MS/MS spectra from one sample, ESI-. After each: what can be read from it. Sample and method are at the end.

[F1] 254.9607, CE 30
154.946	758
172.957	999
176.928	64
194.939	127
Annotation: Likely inorganic or metal-containing ion. The spectrum may be mixed. Retention time: 12.6 min.

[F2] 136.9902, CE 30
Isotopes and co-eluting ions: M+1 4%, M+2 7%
71.945	41
76.969	87	CHO2S- loss of C2H4O2
93.045	46
94.980	999	CH3O3S- loss of C2H2O
104.984	37
121.105	40
Annotation: Tentative composition C3H5O4S-. Retention time: 12.6 min.

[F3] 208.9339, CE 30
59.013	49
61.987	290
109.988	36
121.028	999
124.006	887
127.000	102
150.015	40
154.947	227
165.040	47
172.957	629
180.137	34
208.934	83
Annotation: Likely metal adduct ion. Retention time: 12.6 min.

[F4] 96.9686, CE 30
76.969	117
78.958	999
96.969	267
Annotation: Likely inorganic or metal-containing ion. Retention time: 12.6 min.

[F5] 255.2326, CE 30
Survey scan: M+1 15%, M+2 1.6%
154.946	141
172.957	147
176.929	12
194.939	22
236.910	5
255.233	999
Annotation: Tentative composition C16H31O2-. Retention time: 12.6 min.

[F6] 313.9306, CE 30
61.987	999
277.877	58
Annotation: Likely inorganic or metal-containing ion. Retention time: 12.6 min.

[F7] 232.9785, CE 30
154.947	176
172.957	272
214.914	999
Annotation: Likely inorganic or metal-containing ion. The spectrum may be mixed. Retention time: 12.6 min.

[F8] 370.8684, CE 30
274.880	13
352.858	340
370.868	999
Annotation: Likely inorganic or metal-containing ion. Retention time: 12.6 min.

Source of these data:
Organism or sample type: Mus musculus
MS platform: Thermo Q Exactive HF-X Orbitrap
Study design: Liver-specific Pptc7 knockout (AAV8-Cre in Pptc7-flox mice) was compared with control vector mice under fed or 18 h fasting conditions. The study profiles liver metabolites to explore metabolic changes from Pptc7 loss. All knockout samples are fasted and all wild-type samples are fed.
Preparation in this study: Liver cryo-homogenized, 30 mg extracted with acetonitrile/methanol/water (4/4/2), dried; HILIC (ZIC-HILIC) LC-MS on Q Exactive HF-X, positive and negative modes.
Sample: extract: acetonitrile/methanol/water 4/4/2; genotype: wild type; material: Liver; method: HILIC negative mode; treatment: fed (control)
Project: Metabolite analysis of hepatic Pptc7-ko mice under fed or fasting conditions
